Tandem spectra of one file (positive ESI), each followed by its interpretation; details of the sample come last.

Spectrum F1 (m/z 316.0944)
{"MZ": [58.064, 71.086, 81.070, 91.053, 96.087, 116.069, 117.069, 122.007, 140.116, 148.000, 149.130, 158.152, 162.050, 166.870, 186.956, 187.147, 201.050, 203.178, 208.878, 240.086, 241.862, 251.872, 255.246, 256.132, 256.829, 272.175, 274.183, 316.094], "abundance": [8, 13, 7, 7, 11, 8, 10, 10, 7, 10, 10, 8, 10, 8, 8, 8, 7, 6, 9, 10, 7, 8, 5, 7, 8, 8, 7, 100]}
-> Tentative composition C18H15NNaO3+. Retention time: 600 s.

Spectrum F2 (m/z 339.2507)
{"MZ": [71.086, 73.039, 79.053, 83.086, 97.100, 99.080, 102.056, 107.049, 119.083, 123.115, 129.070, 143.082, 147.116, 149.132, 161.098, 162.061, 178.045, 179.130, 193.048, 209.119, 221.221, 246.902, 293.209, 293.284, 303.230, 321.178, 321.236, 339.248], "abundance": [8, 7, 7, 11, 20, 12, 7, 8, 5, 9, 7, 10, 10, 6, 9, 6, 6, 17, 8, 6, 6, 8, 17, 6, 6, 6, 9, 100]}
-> Losses from the precursor: 2 H2O to 303.230, C2H6O to 293.209. Fragments with one fitting formula: 147.116 C11H15+, 129.070 C10H9+, 83.086 C6H11+, 73.039 C2H5N2O+, 71.086 C5H11+. Formula: undetermined. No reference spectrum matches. Retention time: 662 s.

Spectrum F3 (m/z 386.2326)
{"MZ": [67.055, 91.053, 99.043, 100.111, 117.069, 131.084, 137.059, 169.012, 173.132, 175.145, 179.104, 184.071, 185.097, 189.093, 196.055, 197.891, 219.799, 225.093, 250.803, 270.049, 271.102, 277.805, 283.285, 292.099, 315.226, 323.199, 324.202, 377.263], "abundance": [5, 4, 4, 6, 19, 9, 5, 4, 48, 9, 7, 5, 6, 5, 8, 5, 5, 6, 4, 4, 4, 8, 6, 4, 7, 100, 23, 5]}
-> Tentative composition C23H32NO4+. (p = 0.80). Retention time: 651 s.
Peak formulas, by exact mass: 323.199 = C22H27O2+ | 173.132 = C13H17+ | 137.059 = C8H9O2+ | 117.069 = C9H9+ | 100.111 = C6H14N+ | 99.043 = C5H7O2+ | 91.053 = C7H7+ | 67.055 = C5H7+

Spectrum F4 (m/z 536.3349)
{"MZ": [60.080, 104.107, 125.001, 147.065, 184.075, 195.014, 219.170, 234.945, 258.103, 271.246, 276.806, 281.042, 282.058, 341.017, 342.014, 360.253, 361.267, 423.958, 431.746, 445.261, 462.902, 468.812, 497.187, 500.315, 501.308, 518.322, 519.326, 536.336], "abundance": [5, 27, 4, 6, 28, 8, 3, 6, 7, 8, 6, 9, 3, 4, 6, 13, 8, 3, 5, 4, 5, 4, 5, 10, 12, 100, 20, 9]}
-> A weak lead: LPC 18:2;O, C26H50NO8P, [M+H]+. A better scan would help confirm this. (p = 0.85). Retention time: 635 s.
Peak formulas, by exact mass: 536.336 = C26H51NO8P+ (precursor) | 518.322 = C26H49NO7P+ | 500.315 = C26H47NO6P+ | 281.042 = C9H14O8P+ | 184.075 = C12H10NO+ | 147.065 = C6H11O4+ | 104.107 = C5H14NO+ | 60.080 = C3H10N+

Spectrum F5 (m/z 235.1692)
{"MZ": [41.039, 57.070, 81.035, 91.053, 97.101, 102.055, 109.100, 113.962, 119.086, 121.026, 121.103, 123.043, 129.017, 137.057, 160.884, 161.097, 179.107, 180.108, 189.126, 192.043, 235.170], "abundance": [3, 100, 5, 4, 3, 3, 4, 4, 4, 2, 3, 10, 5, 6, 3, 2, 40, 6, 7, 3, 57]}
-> Losses from the precursor: C4H8 to 179.107. Candidate ion formulas, none certain: C15H23O2+ (51% of fragment height). If C15H23O2+: fragments: 189.126 C13H17O+, 179.107 C11H15O2+, 123.043 C7H7O2+, 119.086 C9H11+, 57.070 C4H9+. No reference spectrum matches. Retention time: 639 s.

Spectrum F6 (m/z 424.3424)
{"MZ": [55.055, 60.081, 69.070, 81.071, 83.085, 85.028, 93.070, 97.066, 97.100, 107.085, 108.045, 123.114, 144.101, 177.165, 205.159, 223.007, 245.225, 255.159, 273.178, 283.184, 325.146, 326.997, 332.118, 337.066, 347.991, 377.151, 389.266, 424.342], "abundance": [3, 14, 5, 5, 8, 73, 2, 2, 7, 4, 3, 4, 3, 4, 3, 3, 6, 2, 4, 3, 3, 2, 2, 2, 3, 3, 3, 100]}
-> Candidate ion formulas, none certain: C25H46NO4+ (47% of fragment height). Top candidate: [M+H]+ of C25H45NO4. If C25H46NO4+: assigned ions: 107.085 C8H11+, 85.028 C4H5O2+, 83.085 C6H11+, 69.070 C5H9+, 60.081 C3H10N+, 55.055 C4H7+. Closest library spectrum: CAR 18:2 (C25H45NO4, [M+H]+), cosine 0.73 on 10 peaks; too weak to name it. Retention time: 650 s.

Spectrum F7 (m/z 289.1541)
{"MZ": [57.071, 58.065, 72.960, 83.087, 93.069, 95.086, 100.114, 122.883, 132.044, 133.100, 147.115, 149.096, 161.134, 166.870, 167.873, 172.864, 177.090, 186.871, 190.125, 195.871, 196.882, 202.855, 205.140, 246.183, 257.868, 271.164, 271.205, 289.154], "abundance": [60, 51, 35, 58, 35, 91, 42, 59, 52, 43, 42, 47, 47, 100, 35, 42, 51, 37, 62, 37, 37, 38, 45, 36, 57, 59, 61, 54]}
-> Fragments with one fitting formula: 149.096 C10H13O+, 58.065 C3H8N+. Formula: undetermined. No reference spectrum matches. Retention time: 658 s.

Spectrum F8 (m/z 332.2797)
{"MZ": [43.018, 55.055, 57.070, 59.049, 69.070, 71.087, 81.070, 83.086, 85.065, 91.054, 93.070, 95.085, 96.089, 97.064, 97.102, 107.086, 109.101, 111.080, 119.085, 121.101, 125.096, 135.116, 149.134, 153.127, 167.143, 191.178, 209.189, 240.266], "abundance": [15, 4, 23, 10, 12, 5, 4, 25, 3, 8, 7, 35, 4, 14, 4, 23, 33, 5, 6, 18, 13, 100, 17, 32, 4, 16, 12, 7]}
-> C18H38NO4+; most likely C18H34O4 as [M+NH4]+. No structure assigned. (p = 0.87). Retention time: 636 s.
Possible structures for C18H34O4 [M+NH4]+ (probability): CC(C)CC(C)(C#CC(C)(CC(C)C)OCCO)OCCO: 0.29 | other: 0.71
Peak formulas, by exact mass: 167.143 = C11H19O+ | 153.127 = C10H17O+ | 135.116 = C10H15+ | 125.096 = C8H13O+ | 121.101 = C9H13+ | 119.085 = C9H11+ | 111.080 = C7H11O+ | 109.101 = C8H13+ | 107.086 = C8H11+ | 97.102 = C7H13+ | 97.064 = C6H9O+ | 95.085 = C7H11+ | 93.070 = C7H9+ | 91.054 = C7H7+ | 83.086 = C6H11+ | 69.070 = C5H9+ | 59.049 = C3H7O+ | 57.070 = C4H9+ | 43.018 = C2H3O+

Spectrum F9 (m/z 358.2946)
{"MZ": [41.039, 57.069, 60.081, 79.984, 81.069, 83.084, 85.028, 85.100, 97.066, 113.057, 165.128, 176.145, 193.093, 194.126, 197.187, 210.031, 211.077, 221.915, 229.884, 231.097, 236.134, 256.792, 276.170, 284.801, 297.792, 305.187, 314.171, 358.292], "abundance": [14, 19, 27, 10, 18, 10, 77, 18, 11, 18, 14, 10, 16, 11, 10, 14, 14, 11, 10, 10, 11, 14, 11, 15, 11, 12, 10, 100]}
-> Fragments with one fitting formula: 85.028 C4H5O2+, 60.081 C3H10N+, 57.069 C4H9+, 41.039 C3H5+. Possible markers: 85.028 (the acylcarnitine marker). Candidate ion formulas, none certain: C20H40NO4+ (27% of fragment height). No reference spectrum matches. Retention time: 604 s.

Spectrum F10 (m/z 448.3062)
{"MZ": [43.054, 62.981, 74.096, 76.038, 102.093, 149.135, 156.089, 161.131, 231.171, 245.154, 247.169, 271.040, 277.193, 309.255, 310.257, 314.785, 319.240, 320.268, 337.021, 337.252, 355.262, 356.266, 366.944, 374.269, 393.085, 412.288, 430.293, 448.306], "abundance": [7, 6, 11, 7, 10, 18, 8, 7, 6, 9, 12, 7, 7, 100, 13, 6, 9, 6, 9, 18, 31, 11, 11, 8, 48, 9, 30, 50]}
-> C26H42NO5+; most likely C26H41NO5 as [M+H]+. No structure assigned. Retention time: 608 s.

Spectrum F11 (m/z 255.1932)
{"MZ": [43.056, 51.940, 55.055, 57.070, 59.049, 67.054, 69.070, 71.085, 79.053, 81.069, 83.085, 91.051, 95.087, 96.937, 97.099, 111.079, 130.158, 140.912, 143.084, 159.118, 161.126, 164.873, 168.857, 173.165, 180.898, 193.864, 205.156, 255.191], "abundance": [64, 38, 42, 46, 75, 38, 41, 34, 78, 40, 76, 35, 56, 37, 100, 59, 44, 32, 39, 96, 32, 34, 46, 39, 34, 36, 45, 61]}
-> Fragments with one fitting formula: 83.085 C6H11+, 81.069 C6H9+, 79.053 C6H7+, 71.085 C5H11+, 69.070 C5H9+, 59.049 C3H7O+, 57.070 C4H9+. Formula: undetermined. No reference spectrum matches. Retention time: 654 s.

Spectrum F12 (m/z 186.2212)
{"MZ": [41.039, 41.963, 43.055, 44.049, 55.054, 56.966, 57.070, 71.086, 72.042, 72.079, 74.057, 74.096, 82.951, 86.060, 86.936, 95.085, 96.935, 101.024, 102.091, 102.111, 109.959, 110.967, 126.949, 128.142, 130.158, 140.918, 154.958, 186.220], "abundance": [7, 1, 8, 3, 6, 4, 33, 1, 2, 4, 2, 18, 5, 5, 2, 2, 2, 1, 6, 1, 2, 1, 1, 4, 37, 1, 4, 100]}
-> Tentative composition C12H28N+. The call may need more than this one scan. (p = 0.84). Retention time: 624 s.
Peak formulas, by exact mass: 186.220 = C12H28N+ (precursor) | 130.158 = C8H20N+ | 128.142 = C8H18N+ | 74.096 = C4H12N+ | 57.070 = C4H9+ | 55.054 = C4H7+ | 44.049 = C2H6N+ | 41.039 = C3H5+

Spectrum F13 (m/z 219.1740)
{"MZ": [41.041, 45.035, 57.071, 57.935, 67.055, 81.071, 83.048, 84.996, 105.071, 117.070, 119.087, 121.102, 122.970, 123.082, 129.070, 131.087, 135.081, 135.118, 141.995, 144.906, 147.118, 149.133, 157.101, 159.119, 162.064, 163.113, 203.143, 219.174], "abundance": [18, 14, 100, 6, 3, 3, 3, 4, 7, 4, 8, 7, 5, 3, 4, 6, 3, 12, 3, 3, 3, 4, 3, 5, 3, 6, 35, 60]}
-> Tentative composition C15H23O+. The call may need more than this one scan. Retention time: 641 s.

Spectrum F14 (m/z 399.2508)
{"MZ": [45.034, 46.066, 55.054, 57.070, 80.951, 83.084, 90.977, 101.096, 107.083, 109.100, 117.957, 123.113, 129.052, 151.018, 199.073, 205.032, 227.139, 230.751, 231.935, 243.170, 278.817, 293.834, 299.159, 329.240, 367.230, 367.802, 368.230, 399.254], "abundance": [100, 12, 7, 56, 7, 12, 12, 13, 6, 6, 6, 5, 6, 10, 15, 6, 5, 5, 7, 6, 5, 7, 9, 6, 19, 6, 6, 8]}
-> [M+H]+ of C18H39O7P; best candidate, uncertain: Tri(butoxyethyl)phosphate, CCCCOCCOP(=O)(OCCOCCCC)OCCOCCCC. (p = 0.58). Retention time: 672 s.
Possible structures for C18H39O7P [M+H]+ (probability): Tri(butoxyethyl)phosphate, CCCCOCCOP(=O)(OCCOCCCC)OCCOCCCC: 0.58 | tris[2-(2-methylpropoxy)ethyl] phosphate, CC(C)COCCOP(=O)(OCCOCC(C)C)OCCOCC(C)C: 0.07 | other: 0.35
Peak formulas, by exact mass: 399.254 = C18H40O7P+ (precursor) | 199.073 = C6H16O5P+ | 109.100 = C8H13+ | 101.096 = C6H13O+ | 57.070 = C4H9+ | 55.054 = C4H7+ | 45.034 = C2H5O+

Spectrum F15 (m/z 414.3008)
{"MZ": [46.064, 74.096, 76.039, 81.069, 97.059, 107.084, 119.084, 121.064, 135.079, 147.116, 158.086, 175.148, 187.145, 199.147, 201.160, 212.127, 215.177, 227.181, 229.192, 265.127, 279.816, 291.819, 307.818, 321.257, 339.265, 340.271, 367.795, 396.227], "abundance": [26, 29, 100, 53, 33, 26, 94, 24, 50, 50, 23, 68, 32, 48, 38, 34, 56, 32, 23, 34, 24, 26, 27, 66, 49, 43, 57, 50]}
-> Composition C26H40NO3+; not identified further. Retention time: 646 s.

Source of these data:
Organism or sample type: Homo sapiens
Instrument: 6545 Q-TOF LC/MS
Data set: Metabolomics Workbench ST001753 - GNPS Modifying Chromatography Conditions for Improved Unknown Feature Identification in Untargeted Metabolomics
Keywords: GNPS
